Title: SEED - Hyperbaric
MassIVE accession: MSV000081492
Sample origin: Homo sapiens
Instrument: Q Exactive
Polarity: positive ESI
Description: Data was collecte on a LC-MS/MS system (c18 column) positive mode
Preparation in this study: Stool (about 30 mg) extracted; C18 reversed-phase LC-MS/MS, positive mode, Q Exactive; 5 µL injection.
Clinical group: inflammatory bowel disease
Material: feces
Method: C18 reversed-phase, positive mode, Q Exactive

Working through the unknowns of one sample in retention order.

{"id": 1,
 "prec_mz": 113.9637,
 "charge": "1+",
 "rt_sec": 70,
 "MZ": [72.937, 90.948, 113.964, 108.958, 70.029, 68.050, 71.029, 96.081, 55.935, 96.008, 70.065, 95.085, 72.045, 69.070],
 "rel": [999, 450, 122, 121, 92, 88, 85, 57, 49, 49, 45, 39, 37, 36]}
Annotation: Probably not a sample metabolite as such: iron adduct ion, FeC2H4NO+.

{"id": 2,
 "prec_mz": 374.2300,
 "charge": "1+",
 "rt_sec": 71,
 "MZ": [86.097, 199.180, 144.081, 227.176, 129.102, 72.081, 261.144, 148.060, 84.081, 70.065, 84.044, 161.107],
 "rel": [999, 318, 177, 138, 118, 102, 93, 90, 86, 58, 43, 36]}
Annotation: [M+H]+ of C17H31N3O6; a weak lead is Ile-Ile-Glu, CCC(C)C(N)C(=O)NC(C(=O)NC(CCC(=O)O)C(=O)O)C(C)CC or something close to it.
Chance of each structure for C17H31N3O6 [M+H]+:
Ile-Ile-Glu, CCC(C)C(N)C(=O)NC(C(=O)NC(CCC(=O)O)C(=O)O)C(C)CC 16%
Leu-Leu-Glu, CC(C)CC(N)C(=O)NC(CC(C)C)C(=O)NC(CCC(=O)O)C(=O)O 10%
Ile-Leu-Glu, CCC(C)C(N)C(=O)NC(CC(C)C)C(=O)NC(CCC(=O)O)C(=O)O 7%
Leu-Ile-Glu, CCC(C)C(NC(=O)C(N)CC(C)C)C(=O)NC(CCC(=O)O)C(=O)O 5%
other 62%
Annotated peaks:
m/z 70.065 C4H8N+
m/z 72.081 C4H10N+
m/z 84.044 C4H6NO+
m/z 84.081 C5H10N+
m/z 86.097 C5H12N+
m/z 129.102 C6H13N2O+
m/z 144.081 C10H10N+
m/z 148.060 C5H10NO4+
m/z 199.180 C11H23N2O+
m/z 227.176 C12H23N2O2+
m/z 261.144 C11H21N2O5+

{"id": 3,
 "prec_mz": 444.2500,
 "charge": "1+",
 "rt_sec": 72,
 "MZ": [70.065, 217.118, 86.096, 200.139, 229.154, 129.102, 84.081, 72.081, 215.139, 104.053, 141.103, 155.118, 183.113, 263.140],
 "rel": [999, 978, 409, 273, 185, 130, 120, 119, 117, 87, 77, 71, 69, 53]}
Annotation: Fragments with one fitting formula: 155.118 C8H15N2O+, 141.103 C7H13N2O+, 86.096 C5H12N+, 84.081 C5H10N+, 72.081 C4H10N+, 70.065 C4H8N+. Tentative formulas, best first: C24H34N3O5+ 0.19. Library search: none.

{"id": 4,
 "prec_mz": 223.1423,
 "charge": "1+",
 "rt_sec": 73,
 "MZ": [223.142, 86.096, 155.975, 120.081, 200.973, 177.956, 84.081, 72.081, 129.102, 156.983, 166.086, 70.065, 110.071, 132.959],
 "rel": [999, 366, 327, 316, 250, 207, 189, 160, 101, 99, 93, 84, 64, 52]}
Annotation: Tentative composition C10H20N2NaO2+. Another ion of the same compound would help confirm this.

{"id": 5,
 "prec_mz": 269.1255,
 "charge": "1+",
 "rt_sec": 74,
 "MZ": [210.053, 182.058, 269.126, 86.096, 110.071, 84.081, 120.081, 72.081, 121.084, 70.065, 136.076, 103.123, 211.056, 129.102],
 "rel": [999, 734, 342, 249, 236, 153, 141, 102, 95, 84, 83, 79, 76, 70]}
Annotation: Tentative composition C14H18N2NaO2+. Another ion of the same compound would help confirm this.
Annotated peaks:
m/z 70.065 C4H8N+
m/z 72.081 C4H10N+
m/z 84.081 C5H10N+
m/z 86.096 C5H12N+
m/z 120.081 C8H10N+
m/z 129.102 C6H13N2O+
m/z 136.076 C8H10NO+
m/z 182.058 C10H9NNaO+ (C4H9NO lost)
m/z 210.053 C11H9NNaO2+ (C3H9N lost)
m/z 269.126 C14H18N2NaO2+ precursor

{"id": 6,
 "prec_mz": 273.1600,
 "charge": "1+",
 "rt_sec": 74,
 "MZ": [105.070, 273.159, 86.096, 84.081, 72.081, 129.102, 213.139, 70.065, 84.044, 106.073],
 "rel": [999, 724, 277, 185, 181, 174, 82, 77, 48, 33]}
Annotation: Tentative composition C16H21N2O2+.
Annotated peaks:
m/z 70.065 C4H8N+
m/z 72.081 C4H10N+
m/z 84.044 C4H6NO+
m/z 84.081 C5H10N+
m/z 86.096 C5H12N+
m/z 105.070 C8H9+
m/z 129.102 C6H13N2O+
m/z 213.139 C14H17N2+ (C2H4O2 lost)
m/z 273.159 C16H21N2O2+ precursor

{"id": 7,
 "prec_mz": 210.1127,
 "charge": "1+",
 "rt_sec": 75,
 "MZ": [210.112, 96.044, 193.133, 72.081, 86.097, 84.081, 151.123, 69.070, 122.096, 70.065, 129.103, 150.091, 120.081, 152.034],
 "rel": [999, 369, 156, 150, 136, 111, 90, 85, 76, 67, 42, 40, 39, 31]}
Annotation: Tentative composition C11H16NO3+.
Chance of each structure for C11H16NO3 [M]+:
O=C(O)CCCCC[n+]1cccc(O)c1 (in silico) 10%
other 90%
Annotated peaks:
m/z 69.070 C5H9+
m/z 70.065 C4H8N+
m/z 72.081 C4H10N+
m/z 84.081 C5H10N+
m/z 86.097 C5H12N+
m/z 96.044 C5H6NO+
m/z 120.081 C8H10N+ (C3H6O3 lost)
m/z 122.096 C8H12N+ (C3H4O3 lost)
m/z 150.091 C9H12NO+ (C2H4O2 lost)
m/z 152.034 C7H6NO3+ (C4H10 lost)
m/z 210.112 C11H16NO3+ precursor

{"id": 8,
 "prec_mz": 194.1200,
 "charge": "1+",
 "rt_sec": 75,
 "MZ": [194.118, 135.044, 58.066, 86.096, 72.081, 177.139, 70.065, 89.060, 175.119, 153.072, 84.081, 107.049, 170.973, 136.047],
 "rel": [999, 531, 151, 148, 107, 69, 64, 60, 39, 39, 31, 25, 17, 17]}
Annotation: Likely formula C11H15NO2 ([M+H]+, ion C11H16NO2+).
Annotated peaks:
m/z 58.066 C3H8N+
m/z 70.065 C4H8N+
m/z 72.081 C4H10N+
m/z 84.081 C5H10N+
m/z 86.096 C5H12N+
m/z 107.049 C7H7O+ (C4H9NO lost)
m/z 135.044 C8H7O2+ (C3H9N lost)
m/z 194.118 C11H16NO2+ precursor

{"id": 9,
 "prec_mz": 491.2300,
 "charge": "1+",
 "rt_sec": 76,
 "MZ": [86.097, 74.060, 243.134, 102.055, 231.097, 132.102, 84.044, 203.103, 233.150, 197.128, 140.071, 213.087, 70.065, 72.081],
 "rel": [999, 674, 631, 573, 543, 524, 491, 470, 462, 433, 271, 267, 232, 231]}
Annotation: Fragments with one fitting formula: 140.071 C7H10NO2+, 132.102 C6H14NO2+, 102.055 C4H8NO2+, 86.097 C5H12N+, 84.044 C4H6NO+, 74.060 C3H8NO+, 72.081 C4H10N+, 70.065 C4H8N+. No formula scored well. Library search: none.

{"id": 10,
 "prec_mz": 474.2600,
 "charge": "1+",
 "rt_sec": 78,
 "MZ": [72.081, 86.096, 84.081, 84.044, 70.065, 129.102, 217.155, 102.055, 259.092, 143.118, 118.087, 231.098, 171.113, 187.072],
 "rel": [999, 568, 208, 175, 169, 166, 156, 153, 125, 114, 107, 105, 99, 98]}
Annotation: Fragments with one fitting formula: 171.113 C8H15N2O2+, 143.118 C7H15N2O+, 129.102 C6H13N2O+, 118.087 C5H12NO2+, 102.055 C4H8NO2+, 86.096 C5H12N+, 84.081 C5H10N+, 84.044 C4H6NO+, 72.081 C4H10N+, 70.065 C4H8N+. Tentative formulas, best first: C25H36N3O6+ 0.44. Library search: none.

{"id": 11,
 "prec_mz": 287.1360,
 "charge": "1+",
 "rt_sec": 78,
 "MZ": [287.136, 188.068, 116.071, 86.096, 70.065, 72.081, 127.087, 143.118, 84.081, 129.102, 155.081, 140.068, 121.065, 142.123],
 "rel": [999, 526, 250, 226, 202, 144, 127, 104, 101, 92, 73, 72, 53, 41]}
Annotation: Tentative composition C14H20N2NaO3+. The call may need more than this one scan.
Annotated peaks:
m/z 70.065 C4H8N+
m/z 72.081 C4H10N+
m/z 84.081 C5H10N+
m/z 86.096 C5H12N+
m/z 116.071 C5H10NO2+
m/z 121.065 C8H9O+
m/z 127.087 C6H11N2O+
m/z 129.102 C6H13N2O+
m/z 140.068 C5H11NNaO2+
m/z 142.123 C8H16NO+
m/z 143.118 C7H15N2O+
m/z 155.081 C7H11N2O2+
m/z 188.068 C9H11NNaO2+ (C5H9NO lost)
m/z 287.136 C14H20N2NaO3+ precursor

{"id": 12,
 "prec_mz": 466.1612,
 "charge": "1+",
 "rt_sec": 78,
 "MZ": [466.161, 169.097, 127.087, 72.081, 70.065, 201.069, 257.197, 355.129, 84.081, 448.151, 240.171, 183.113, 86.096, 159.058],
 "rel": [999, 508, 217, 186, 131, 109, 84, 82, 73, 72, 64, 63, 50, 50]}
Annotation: Precursor loses H2O to 448.151. Tentative formulas, best first: C24H24N3O7+ 0.59; C25H28N3O2S2+ 0.18; C16H30N5O7P2+ 0.17. The first would be C24H23N3O7 as [M+H]+. Assuming C24H24N3O7+: main product ions: 448.151 C24H22N3O6+, 355.129 C19H19N2O5+, 201.069 C16H9+, 183.113 C9H15N2O2+, 169.097 C8H13N2O2+, 127.087 C6H11N2O+, 86.096 C5H12N+, 84.081 C5H10N+, 72.081 C4H10N+, 70.065 C4H8N+. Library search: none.

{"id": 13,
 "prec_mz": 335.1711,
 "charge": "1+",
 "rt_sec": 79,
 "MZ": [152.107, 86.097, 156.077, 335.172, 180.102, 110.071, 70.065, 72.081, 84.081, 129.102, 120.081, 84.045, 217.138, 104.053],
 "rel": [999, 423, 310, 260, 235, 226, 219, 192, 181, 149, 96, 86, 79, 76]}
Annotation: Likely formula C16H22N4O4 ([M+H]+, ion C16H23N4O4+). Likely class: Carboxylic acids and derivatives.
Chance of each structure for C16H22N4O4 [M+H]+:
CCC=CC(=O)N1CCCC1C(=O)NC(Cc1cnc[nH]1)C(=O)O (in silico) 10%
other 90%
Annotated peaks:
m/z 70.065 C4H8N+
m/z 72.081 C4H10N+
m/z 84.045 C4H6NO+
m/z 84.081 C5H10N+
m/z 86.097 C5H12N+
m/z 110.071 C5H8N3+
m/z 120.081 C8H10N+
m/z 129.102 C6H13N2O+
m/z 152.107 C9H14NO+
m/z 156.077 C6H10N3O2+
m/z 180.102 C10H14NO2+
m/z 335.172 C16H23N4O4+ precursor

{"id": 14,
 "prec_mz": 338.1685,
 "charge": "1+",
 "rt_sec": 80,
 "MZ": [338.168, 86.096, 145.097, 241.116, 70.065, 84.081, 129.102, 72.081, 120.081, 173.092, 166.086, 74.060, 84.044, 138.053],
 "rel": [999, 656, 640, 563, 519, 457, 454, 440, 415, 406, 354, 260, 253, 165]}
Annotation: Likely formula C14H25N3O5 ([M+Na]+, ion C14H25N3NaO5+). Another ion of the same compound would help confirm this.
Annotated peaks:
m/z 70.065 C4H8N+
m/z 72.081 C4H10N+
m/z 74.060 C3H8NO+
m/z 84.044 C4H6NO+
m/z 84.081 C5H10N+
m/z 86.096 C5H12N+
m/z 120.081 C8H10N+
m/z 129.102 C6H13N2O+
m/z 138.053 C5H9NNaO2+
m/z 145.097 C6H13N2O2+
m/z 166.086 C9H12NO2+
m/z 173.092 C7H13N2O3+
m/z 241.116 C9H18N2NaO4+ (C5H7NO lost)
m/z 338.168 C14H25N3NaO5+ precursor

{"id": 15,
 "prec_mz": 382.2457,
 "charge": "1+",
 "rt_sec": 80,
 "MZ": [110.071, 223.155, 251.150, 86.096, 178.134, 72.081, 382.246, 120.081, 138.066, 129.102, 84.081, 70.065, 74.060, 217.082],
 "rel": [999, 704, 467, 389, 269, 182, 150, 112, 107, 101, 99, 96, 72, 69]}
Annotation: [M+H]+ of C18H31N5O4; a weak lead is CCC(C)C(NC(=O)C(Cc1cnc[nH]1)NC(=O)C(N)CC(C)C)C(=O)O or something close to it.
Annotated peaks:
m/z 70.065 C4H8N+
m/z 72.081 C4H10N+
m/z 74.060 C3H8NO+
m/z 84.081 C5H10N+
m/z 86.096 C5H12N+
m/z 110.071 C5H8N3+
m/z 120.081 C8H10N+
m/z 129.102 C6H13N2O+
m/z 138.066 C6H8N3O+
m/z 178.134 C10H16N3+
m/z 223.155 C11H19N4O+
m/z 251.150 C12H19N4O2+
m/z 382.246 C18H32N5O4+ precursor
